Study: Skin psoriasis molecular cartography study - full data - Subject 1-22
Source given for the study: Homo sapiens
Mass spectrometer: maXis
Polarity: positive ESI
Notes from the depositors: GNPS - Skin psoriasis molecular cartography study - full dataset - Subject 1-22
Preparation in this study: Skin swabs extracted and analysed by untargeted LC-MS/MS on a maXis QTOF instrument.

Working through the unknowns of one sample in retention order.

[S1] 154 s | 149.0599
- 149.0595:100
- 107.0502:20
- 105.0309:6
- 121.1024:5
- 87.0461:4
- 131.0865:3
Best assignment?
Ion formula C9H9O2+; adduct and structure open.
Ranked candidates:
- 3-(4-hydroxyphenyl)propionic acid, O=C(O)CCc1ccc(O)cc1 as [M+H-H2O]+ (0.30)
- hept-6-en-1,3-diynyl acetate, C=CCC#CC#COC(C)=O as [M+H]+ (0.04)
- none of these (0.66)
Annotated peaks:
- 107.0502 C7H7O+ (C2H2O lost)
- 149.0595 precursor

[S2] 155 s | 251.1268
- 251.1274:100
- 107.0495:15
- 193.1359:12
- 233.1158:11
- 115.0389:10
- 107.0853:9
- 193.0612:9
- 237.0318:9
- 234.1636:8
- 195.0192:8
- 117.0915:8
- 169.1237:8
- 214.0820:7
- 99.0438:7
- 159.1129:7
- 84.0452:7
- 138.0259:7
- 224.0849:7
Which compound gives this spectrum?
Ion formula probably C14H19O4+.

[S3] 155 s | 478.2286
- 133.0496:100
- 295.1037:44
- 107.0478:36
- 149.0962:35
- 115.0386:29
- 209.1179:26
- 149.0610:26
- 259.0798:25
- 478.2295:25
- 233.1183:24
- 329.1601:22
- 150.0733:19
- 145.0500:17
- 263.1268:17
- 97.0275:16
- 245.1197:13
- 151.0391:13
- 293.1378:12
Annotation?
Likely CC(CCc1ccc(O)cc1)OC1OC(COC2OCC(O)(CO)C2O)C(O)C(O)C1O or a close isomer (C21H32O11, [M+NH4]+). Class: Fatty Acyls.
Ranked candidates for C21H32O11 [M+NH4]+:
- CC(CCc1ccc(O)cc1)OC1OC(COC2OCC(O)(CO)C2O)C(O)C(O)C1O (0.47)
- CC(CCc1ccc(O)cc1)OC1OC(COC2OC(CO)C(O)C2O)C(O)C(O)C1O (0.04)
- CC(CCc1ccc(O)cc1)OC1OC(COC2OCC(O)C(O)C2O)C(O)C(O)C1O (0.03)
- none of these (0.46)
Annotated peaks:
- 97.0275 C5H5O2+
- 115.0386 C5H7O3+
- 133.0496 C5H9O4+
- 145.0500 C6H9O4+
- 149.0610 C9H9O2+
- 149.0962 C10H13O+
- 151.0391 C8H7O3+
- 209.1179 C12H17O3+
- 233.1183 C14H17O3+
- 245.1197 C18H15N+•
- 259.0798 C11H15O7+
- 295.1037 C11H19O9+
- 329.1601 C16H25O7+
- 478.2295 precursor

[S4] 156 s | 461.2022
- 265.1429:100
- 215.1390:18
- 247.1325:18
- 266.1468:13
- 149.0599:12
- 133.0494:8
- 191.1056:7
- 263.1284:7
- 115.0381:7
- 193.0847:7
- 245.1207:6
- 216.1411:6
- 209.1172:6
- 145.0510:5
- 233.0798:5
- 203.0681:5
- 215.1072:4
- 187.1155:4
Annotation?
Tentatively CC(CCc1ccc(O)cc1)OC1OC(COC2OCC(O)(CO)C2O)C(O)C(O)C1O or a related isomer (C21H32O11, [M+H]+).
Annotated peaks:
- 115.0381 C5H7O3+
- 133.0494 C5H9O4+
- 149.0599 C9H9O2+
- 191.1056 C12H15O2+
- 193.0847 C11H13O3+
- 209.1172 C12H17O3+
- 215.1072 C14H15O2+
- 233.0798 C13H13O4+
- 247.1325 C15H19O3+
- 263.1284 C15H19O4+
- 265.1429 C15H21O4+

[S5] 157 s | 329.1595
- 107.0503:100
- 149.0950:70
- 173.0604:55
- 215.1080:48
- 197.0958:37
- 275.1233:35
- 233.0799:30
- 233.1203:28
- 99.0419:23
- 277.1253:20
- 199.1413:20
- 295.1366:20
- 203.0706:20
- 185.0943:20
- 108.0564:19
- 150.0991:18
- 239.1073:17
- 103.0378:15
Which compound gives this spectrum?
Ion formula probably C16H25O7+.
Ranked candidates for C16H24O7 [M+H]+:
- Rhododendrin, CC(CCc1ccc(O)cc1)OC1OC(CO)C(O)C(O)C1O (0.10)
- none of these (0.90)
Annotated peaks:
- 103.0378 C4H7O3+
- 107.0503 C7H7O+
- 149.0950 C10H13O+
- 173.0604 C11H9O2+
- 197.0958 C14H13O+
- 215.1080 C14H15O2+
- 233.0799 C13H13O4+ (C3H12O3 lost)
- 239.1073 C16H15O2+ (H10O5 lost)

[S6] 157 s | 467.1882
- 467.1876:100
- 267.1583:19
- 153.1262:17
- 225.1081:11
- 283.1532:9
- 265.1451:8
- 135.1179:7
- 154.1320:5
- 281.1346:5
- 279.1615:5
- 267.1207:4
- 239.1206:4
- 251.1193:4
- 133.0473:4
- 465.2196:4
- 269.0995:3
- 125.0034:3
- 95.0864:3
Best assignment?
C21H32NaO10+; most likely C21H32O10 as [M+Na]+. No structure assigned. Another ion of the same compound would help confirm this.
Annotated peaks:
- 95.0864 C7H11+
- 135.1179 C10H15+
- 225.1081 C10H18NaO4+
- 265.1451 C15H21O4+
- 269.0995 C11H18NaO6+
- 281.1346 C13H22NaO5+
- 467.1876 precursor

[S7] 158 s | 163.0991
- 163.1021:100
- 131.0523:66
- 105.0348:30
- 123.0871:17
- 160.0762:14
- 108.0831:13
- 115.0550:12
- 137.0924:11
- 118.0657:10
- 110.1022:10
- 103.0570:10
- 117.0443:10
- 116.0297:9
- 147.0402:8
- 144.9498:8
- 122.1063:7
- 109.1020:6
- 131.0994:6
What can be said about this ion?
Low-mass fragments fit 118.0657 C8H8N+, 117.0443 C7H5N2+, 109.1020 C8H13+. No confident formula. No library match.

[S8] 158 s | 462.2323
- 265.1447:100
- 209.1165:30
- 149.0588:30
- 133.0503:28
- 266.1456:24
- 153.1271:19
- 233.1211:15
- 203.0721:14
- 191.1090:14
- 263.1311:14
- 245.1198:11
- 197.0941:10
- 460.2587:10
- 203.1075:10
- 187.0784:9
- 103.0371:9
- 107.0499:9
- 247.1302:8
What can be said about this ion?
Ion formula probably C21H36NO10+.
Annotated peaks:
- 107.0499 C7H7O+
- 133.0503 C5H9O4+
- 149.0588 C9H9O2+
- 153.1271 C10H17O+
- 203.0721 C15H9N+•
- 203.1075 C13H15O2+
- 209.1165 C12H17O3+
- 233.1211 C17H15N+•
- 245.1198 C18H15N+•
- 265.1447 C15H21O4+
